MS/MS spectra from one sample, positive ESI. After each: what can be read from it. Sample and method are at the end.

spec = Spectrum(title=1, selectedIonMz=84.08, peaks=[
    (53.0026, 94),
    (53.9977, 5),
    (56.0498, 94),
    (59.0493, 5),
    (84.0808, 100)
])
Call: Low-mass fragments fit 56.0498 C3H6N+. It comes off at 15.2 min.

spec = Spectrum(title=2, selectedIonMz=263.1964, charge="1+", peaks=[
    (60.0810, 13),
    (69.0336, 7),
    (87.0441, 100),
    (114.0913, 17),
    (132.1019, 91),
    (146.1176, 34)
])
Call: The ion at 132.1019 would be the monomer if this is a proton-bound dimer. Low-mass fragments fit 146.1176 C7H16NO2+, 132.1019 C6H14NO2+, 114.0913 C6H12NO+, 87.0441 C4H7O2+, 69.0336 C4H5O+, 60.0810 C3H10N+. It comes off at 15.2 min.

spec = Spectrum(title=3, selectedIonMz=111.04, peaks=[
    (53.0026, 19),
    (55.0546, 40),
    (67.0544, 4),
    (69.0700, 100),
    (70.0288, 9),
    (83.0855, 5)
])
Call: Unassigned. It comes off at 15.2 min.

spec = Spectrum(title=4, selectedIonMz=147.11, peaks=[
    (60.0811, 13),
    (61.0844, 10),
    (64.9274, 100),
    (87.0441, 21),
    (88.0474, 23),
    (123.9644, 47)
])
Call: No annotation. It comes off at 15.2 min.

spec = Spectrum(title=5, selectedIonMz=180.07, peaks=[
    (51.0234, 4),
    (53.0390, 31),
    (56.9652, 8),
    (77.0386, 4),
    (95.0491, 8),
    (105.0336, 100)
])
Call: Unassigned. It comes off at 15.2 min.

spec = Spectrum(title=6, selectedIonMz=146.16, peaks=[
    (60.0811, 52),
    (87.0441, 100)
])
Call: Not annotated. It comes off at 15.2 min.

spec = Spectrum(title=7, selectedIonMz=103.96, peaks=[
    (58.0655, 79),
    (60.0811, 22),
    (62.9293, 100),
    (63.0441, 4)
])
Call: No confident match or formula. It comes off at 15.2 min.

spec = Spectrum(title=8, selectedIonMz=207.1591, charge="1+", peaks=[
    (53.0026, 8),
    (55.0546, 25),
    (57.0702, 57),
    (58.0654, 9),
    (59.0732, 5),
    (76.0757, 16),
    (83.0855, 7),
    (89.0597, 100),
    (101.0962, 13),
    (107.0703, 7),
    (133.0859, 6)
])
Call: Low-mass fragments fit 133.0859 C6H13O3+, 107.0703 C4H11O3+, 101.0962 C6H13O+, 89.0597 C4H9O2+, 58.0654 C3H8N+, 57.0702 C4H9+. Often a marker: 89.0597 (polyethylene glycol unit); isomers are possible. It comes off at 15.3 min.

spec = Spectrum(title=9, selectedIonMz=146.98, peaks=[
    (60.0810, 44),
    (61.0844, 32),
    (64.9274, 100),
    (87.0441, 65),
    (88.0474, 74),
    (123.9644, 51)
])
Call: Not annotated. It comes off at 15.3 min.

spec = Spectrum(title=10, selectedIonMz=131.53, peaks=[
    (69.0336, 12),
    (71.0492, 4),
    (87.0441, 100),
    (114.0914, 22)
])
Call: Unassigned. It comes off at 15.3 min.

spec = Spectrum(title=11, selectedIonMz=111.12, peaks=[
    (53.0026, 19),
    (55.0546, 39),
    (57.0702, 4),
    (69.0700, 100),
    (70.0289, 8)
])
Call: No annotation. It comes off at 15.3 min.

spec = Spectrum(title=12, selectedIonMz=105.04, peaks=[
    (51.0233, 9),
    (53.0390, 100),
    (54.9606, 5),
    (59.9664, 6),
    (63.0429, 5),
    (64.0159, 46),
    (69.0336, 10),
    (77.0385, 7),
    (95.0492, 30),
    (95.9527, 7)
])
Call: No confident match or formula. It comes off at 15.3 min.

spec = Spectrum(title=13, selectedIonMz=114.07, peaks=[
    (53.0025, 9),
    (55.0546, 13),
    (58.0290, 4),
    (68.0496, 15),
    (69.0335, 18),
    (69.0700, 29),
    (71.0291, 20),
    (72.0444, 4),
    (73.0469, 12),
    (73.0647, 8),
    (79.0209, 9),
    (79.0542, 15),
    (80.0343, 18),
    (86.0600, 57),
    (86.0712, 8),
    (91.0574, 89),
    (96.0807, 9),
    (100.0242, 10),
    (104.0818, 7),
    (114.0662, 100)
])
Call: Unknown. It comes off at 15.4 min.

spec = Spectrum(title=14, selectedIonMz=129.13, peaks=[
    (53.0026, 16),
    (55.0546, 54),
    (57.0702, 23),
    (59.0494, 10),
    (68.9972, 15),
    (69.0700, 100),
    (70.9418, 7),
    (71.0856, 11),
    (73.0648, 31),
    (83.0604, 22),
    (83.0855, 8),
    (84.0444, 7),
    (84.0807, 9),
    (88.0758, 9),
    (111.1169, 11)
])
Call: Not annotated. It comes off at 15.5 min.

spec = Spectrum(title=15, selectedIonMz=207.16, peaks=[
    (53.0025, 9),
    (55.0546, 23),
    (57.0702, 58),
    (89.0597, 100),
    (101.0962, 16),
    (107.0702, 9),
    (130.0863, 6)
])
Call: Low-mass fragments fit 107.0702 C4H11O3+, 101.0962 C6H13O+, 89.0597 C4H9O2+, 57.0702 C4H9+. Often a marker: 89.0597 (polyethylene glycol unit); isomers are possible. It comes off at 15.5 min.

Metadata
Mass spectrometer: Q Exactive
Material: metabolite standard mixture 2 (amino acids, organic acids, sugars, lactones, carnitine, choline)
Run type: standard
Method: MS/MS fragmentation, positive mode
Title: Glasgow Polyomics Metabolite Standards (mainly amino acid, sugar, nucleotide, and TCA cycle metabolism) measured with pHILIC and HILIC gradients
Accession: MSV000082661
